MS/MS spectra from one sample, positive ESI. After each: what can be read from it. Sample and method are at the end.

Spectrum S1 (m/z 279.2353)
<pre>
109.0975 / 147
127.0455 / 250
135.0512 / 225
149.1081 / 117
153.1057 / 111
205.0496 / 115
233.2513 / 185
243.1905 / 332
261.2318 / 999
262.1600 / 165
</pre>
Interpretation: The ion is C18H31O2+. A better scan would help confirm this. Much of the strong signal is not assigned to this ion. tR 16.9 min.

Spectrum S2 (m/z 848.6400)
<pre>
99.0816 / 61 (C6H11O+)
115.0767 / 191 (C6H11O2+)
117.0922 / 999 (C6H13O2+)
157.1241 / 45 (C9H17O2+)
175.1347 / 308 (C9H19O3+)
233.1773 / 74 (C12H25O4+)
</pre>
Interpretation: Likely CC(O)COC(C)COC(C)COC(C)COC(C)COC(C)COC(C)COC(C)COC(C)COC(C)COC(C)COC(C)COC(C)COC(C)CO (C42H86O15, [M+NH4]+). tR 16.1 min.
Possible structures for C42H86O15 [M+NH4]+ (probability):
- CC(O)COC(C)COC(C)COC(C)COC(C)COC(C)COC(C)COC(C)COC(C)COC(C)COC(C)COC(C)COC(C)COC(C)CO: 77%
- not listed: 23%

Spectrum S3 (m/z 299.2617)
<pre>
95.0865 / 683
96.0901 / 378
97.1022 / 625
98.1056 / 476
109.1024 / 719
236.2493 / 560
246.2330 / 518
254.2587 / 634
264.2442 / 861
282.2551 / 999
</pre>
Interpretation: Best ion formula, uncertain: C18H35O3+. A better scan would help confirm this. tR 15.7 min.

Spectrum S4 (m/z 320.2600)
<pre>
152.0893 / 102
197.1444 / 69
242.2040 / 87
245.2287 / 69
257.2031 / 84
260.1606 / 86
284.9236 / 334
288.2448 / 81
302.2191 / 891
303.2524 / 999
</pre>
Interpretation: The ion is C20H34NO2+. A better scan would help confirm this. tR 15.6 min.

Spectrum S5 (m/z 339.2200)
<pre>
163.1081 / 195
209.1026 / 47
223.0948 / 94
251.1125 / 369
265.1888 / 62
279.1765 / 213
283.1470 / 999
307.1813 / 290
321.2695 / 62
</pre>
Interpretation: The ion is C19H31O5+. A better scan would help confirm this. Much of the strong signal is not assigned to this ion. tR 16.3 min.

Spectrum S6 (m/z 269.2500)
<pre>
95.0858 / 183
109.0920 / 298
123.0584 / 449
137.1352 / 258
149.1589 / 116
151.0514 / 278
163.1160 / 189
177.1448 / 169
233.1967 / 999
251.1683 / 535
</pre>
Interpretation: Best ion formula, uncertain: C17H33O2+. A better scan would help confirm this. Much of the strong signal is not assigned to this ion. tR 16.7 min.

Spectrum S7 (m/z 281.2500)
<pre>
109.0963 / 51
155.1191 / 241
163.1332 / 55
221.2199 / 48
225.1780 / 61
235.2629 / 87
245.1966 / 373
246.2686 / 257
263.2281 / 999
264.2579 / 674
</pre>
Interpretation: The ion is C18H33O2+. A better scan would help confirm this. Much of the strong signal is not assigned to this ion. tR 16.6 min.

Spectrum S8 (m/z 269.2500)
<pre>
95.0866 / 793 (C7H11+)
109.1024 / 890 (C8H13+)
121.1025 / 486 (C9H13+)
123.1182 / 999 (C9H15+)
135.1183 / 408 (C10H15+)
137.1339 / 472 (C10H17+)
149.1341 / 387
151.1497 / 359 (C11H19+)
233.2289 / 651 (C17H29+ loss of 2 H2O)
269.2498 / 555 (precursor)
</pre>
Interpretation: Likely formula C17H32O2 ([M+H]+, ion C17H33O2+). tR 16.7 min.

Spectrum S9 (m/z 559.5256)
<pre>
119.0868 / 88 (C9H11+)
413.3810 / 176 (C29H49O+)
416.3928 / 450 (C28H50NO+)
430.4087 / 945 (C29H52NO+)
444.4253 / 291 (C30H54NO+)
507.4608 / 207
524.4885 / 999 (C36H62NO+ loss of H2O + NH3)
525.4720 / 529
542.4987 / 906 (C36H64NO2+ loss of NH3)
559.5256 / 347 (precursor)
</pre>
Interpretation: Best ion formula, uncertain: C36H67N2O2+. A better scan would help confirm this. tR 15.3 min.

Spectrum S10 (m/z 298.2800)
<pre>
95.0866 / 657 (C7H11+)
97.1023 / 944 (C7H13+)
109.1024 / 753 (C8H13+)
111.1181 / 577 (C8H15+)
123.1182 / 483 (C9H15+)
235.2458 / 533 (C17H31+ loss of CH5NO2)
253.2554 / 764 (C17H33O+ loss of CH3NO)
263.2404 / 945 (C18H31O+ loss of H2O + NH3)
281.2515 / 999 (C18H33O2+ loss of NH3)
298.2794 / 726 (precursor)
</pre>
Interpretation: Best ion formula, uncertain: C18H36NO2+. tR 15.8 min.

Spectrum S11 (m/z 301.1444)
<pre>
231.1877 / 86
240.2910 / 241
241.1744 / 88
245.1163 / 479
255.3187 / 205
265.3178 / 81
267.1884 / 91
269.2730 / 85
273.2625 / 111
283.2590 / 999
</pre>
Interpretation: Best ion formula, uncertain: C16H22NaO4+. A better scan would help confirm this. Much of the strong signal is not assigned to this ion. tR 15.5 min.

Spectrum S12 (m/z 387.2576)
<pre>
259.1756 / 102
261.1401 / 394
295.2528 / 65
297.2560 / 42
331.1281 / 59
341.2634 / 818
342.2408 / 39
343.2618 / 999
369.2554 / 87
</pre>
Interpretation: The ion is C24H35O4+. A better scan would help confirm this. Much of the strong signal is not assigned to this ion. tR 15.7 min.

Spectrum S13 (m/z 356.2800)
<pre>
121.0660 / 366 (C8H9O+)
133.0870 / 178
165.0926 / 561 (C10H13O2+)
227.1298 / 999 (C12H19O4+)
266.1859 / 254
283.1930 / 108 (C16H27O4+ loss of C4H11N)
284.1967 / 258
284.7054 / 63
286.0139 / 94
320.2589 / 93 (C20H34NO2+ loss of 2 H2O)
</pre>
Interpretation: [M+NH4]+ of C20H34O4; best candidate, uncertain: CC(C)(C)CC(C)(C)c1ccc(OCCOCCOCCO)cc1. A better scan would help confirm this. tR 16.8 min.
Possible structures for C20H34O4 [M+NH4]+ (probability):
- CC(C)(C)CC(C)(C)c1ccc(OCCOCCOCCO)cc1: 53%
- CCCCCC(C)(C)c1ccc(OCCOCCOCCO)cc1: 5%
- not listed: 42%

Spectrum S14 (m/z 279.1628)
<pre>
95.0866 / 283 (C7H11+)
109.1023 / 252 (C8H13+)
121.1026 / 134 (C9H13+)
123.1181 / 196 (C9H15+)
124.0770 / 200
135.1181 / 127 (C10H15+)
137.1339 / 153 (C10H17+)
149.0249 / 999 (C8H5O3+)
261.2239 / 338
262.2273 / 129
</pre>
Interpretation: Likely formula C16H22O4 ([M+H]+, ion C16H23O4+). A better scan would help confirm this. tR 15.8 min.
Possible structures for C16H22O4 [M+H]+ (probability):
- Dibutyl phthalate, CCCCOC(=O)c1ccccc1C(=O)OCCCC: 30%
- Diisobutyl phthalate, CC(C)COC(=O)c1ccccc1C(=O)OCC(C)C: 6%
- MEHP, CCCCC(CC)COC(=O)c1ccccc1C(=O)O: 4%
- not listed: 60%

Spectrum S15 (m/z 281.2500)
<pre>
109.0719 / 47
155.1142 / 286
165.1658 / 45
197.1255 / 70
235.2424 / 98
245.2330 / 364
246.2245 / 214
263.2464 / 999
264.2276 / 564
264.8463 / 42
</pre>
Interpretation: Best ion formula, uncertain: C18H33O2+. A better scan would help confirm this. Much of the strong signal is not assigned to this ion. tR 16.7 min.

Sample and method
Species: Mus musculus
Acquired on: LTQ Orbitrap Velos
Preparation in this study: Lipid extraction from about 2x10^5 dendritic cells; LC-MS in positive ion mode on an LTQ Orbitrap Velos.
Material: dendritic cells
Time: 0 h
Treatment: untreated
Method: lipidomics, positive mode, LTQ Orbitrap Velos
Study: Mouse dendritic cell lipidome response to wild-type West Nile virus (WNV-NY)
Tags: omics, proteomics, West Nile virus
